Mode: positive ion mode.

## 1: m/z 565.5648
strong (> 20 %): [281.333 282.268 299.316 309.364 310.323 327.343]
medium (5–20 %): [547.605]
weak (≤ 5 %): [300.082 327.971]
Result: The ion is C36H73N2O2+. This scan alone may not settle the call. Some main peaks are unassigned, so the spectrum may be mixed. Retention time: 1357 s.

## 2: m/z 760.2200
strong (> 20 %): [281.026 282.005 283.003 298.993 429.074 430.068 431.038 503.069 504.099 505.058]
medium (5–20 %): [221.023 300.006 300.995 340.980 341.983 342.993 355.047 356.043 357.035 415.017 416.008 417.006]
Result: Reads as siloxane background ion. This scan alone may not settle the call. Estimated probability 0.93. Retention time: 1353 s.

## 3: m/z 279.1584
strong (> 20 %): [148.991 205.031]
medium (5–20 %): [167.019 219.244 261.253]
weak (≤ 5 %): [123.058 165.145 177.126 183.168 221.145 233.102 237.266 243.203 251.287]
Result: The ion is C16H23O4+. This scan alone may not settle the call. Some main peaks are unassigned, so the spectrum may be mixed. Retention time: 1416 s.

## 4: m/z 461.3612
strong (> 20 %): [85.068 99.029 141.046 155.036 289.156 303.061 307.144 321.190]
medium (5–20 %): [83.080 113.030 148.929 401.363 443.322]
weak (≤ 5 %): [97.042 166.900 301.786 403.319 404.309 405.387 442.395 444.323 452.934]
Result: The ion is C29H49O4+. This scan alone may not settle the call. Some main peaks are unassigned, so the spectrum may be mixed. Retention time: 1336 s.

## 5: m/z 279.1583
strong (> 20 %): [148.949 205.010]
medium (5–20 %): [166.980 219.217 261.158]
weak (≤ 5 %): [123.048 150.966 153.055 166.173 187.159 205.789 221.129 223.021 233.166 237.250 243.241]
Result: The ion is C16H23O4+. This scan alone may not settle the call. Some main peaks are unassigned, so the spectrum may be mixed. Retention time: 1461 s.

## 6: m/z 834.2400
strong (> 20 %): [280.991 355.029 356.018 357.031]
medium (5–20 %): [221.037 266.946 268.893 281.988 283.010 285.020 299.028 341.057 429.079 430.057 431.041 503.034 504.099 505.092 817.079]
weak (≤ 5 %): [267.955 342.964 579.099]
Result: Reads as siloxane background ion. This scan alone may not settle the call. Estimated probability 0.93. Retention time: 1402 s.

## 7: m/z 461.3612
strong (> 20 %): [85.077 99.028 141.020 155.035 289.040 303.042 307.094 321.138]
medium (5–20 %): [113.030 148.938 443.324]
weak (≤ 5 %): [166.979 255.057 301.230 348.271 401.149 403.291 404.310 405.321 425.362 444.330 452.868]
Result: The ion is C29H49O4+. This scan alone may not settle the call. Some main peaks are unassigned, so the spectrum may be mixed. Retention time: 1378 s.

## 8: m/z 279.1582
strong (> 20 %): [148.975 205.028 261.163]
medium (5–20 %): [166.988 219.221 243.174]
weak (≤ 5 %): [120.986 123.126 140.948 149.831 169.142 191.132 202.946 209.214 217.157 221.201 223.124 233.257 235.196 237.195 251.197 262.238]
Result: The ion is C16H23O4+. This scan alone may not settle the call. Some main peaks are unassigned, so the spectrum may be mixed. Retention time: 1347 s.

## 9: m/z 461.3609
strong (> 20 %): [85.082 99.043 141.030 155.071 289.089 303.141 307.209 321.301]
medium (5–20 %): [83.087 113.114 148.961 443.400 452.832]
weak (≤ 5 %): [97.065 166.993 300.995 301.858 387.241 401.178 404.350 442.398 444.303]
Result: The ion is C29H49O4+. This scan alone may not settle the call. Some main peaks are unassigned, so the spectrum may be mixed. Retention time: 1399 s.

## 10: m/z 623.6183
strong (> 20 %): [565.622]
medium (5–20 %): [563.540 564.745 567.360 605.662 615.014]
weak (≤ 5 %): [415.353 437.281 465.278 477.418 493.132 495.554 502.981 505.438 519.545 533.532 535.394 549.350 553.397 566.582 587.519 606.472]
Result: Reads as inorganic or metal-containing ion. This scan alone may not settle the call. Estimated probability 0.78. Retention time: 1362 s.

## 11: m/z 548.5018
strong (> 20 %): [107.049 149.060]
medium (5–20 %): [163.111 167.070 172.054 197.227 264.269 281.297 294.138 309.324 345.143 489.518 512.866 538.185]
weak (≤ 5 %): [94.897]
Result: Assigned ions: 167.070 C9H11O3+, 149.060 C9H9O2+, 107.049 C7H7O+. [M+NH4]+ of C35H62O3; probably Irganox 1076, CCCCCCCCCCCCCCCCCCOC(=O)CCc1cc(C(C)(C)C)c(O)c(C(C)(C)C)c1 or a near isomer. Estimated probability 0.78. Retention time: 1389 s.
Structure candidates for C35H62O3 [M+NH4]+, most likely first: 0.78 Irganox 1076, CCCCCCCCCCCCCCCCCCOC(=O)CCc1cc(C(C)(C)C)c(O)c(C(C)(C)C)c1; 0.22 other

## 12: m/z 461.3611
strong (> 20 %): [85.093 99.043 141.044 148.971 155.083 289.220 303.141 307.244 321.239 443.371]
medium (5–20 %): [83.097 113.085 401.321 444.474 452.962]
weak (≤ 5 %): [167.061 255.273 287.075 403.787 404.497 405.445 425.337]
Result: The ion is C29H49O4+. This scan alone may not settle the call. Some main peaks are unassigned, so the spectrum may be mixed. Retention time: 1469 s.

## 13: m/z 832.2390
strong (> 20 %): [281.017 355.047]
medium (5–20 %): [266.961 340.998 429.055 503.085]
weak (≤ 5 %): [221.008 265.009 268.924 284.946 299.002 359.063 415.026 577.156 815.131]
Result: Reads as siloxane background ion. This scan alone may not settle the call. Estimated probability 0.93. Retention time: 1402 s.

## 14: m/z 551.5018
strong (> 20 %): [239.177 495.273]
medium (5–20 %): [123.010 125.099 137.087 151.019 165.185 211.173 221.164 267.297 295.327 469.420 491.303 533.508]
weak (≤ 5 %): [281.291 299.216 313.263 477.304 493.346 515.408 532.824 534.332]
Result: The ion is C35H67O4+. This scan alone may not settle the call. Retention time: 1384 s.

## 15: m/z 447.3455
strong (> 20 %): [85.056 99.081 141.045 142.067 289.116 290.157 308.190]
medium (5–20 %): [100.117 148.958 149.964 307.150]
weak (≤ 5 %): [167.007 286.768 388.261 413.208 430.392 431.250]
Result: Ion formula probably C28H47O4+. This scan alone may not settle the call. Some main peaks are unassigned, so the spectrum may be mixed. Retention time: 1414 s.

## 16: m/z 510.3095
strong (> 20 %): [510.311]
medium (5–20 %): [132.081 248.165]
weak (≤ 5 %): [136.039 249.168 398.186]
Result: [M+H]+ of C33H39N3O2, probably Cyasorb, CCCCCCCCOc1ccc(-c2nc(-c3ccc(C)cc3C)nc(-c3ccc(C)cc3C)n2)c(O)c1. Estimated probability 0.82. Retention time: 1334 s.
Structure candidates for C33H39N3O2 [M+H]+, most likely first: 0.82 Cyasorb, CCCCCCCCOc1ccc(-c2nc(-c3ccc(C)cc3C)nc(-c3ccc(C)cc3C)n2)c(O)c1; 0.03 CCCCC(CC)COc1ccc(-c2nc(-c3ccc(C)cc3C)nc(-c3ccc(C)cc3C)n2)c(O)c1; 0.15 other

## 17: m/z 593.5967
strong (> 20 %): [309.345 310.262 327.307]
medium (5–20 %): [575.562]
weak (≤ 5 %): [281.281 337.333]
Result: The ion is C38H77N2O2+. This scan alone may not settle the call. Some main peaks are unassigned, so the spectrum may be mixed. Retention time: 1425 s.

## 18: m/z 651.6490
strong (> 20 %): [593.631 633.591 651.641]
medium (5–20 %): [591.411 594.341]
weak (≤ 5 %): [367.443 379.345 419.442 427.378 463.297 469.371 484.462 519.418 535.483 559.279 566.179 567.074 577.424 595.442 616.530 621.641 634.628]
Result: Reads as inorganic or metal-containing ion. This scan alone may not settle the call. Estimated probability 0.73. Retention time: 1432 s.

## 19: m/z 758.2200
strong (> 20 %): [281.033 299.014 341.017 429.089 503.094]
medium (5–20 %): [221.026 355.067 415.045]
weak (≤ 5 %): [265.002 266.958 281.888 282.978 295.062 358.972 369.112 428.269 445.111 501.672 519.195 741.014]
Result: Reads as siloxane background ion. This scan alone may not settle the call. Estimated probability 0.93. Retention time: 1353 s.

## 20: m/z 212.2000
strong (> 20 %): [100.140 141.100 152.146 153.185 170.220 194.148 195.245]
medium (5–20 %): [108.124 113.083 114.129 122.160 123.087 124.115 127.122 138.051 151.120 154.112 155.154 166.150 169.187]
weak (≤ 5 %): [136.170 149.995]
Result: Ion formula probably C13H26NO+. Some main peaks are unassigned, so the spectrum may be mixed. Retention time: 1470 s.

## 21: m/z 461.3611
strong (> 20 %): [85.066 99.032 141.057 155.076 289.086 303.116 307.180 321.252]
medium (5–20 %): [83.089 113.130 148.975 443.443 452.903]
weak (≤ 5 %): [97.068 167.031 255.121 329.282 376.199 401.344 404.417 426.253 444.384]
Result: The ion is C29H49O4+. This scan alone may not settle the call. Some main peaks are unassigned, so the spectrum may be mixed. Retention time: 1431 s.

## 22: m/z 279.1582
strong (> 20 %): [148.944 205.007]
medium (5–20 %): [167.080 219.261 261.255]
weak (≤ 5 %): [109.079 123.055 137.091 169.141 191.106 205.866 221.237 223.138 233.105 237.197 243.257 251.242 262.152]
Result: The ion is C16H23O4+. This scan alone may not settle the call. Some main peaks are unassigned, so the spectrum may be mixed. Retention time: 1374 s.

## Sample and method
Acquired on: LTQ Velos ETD
Sample: method: LC-MS/MS lipidomics, positive mode; run type: blank
Project: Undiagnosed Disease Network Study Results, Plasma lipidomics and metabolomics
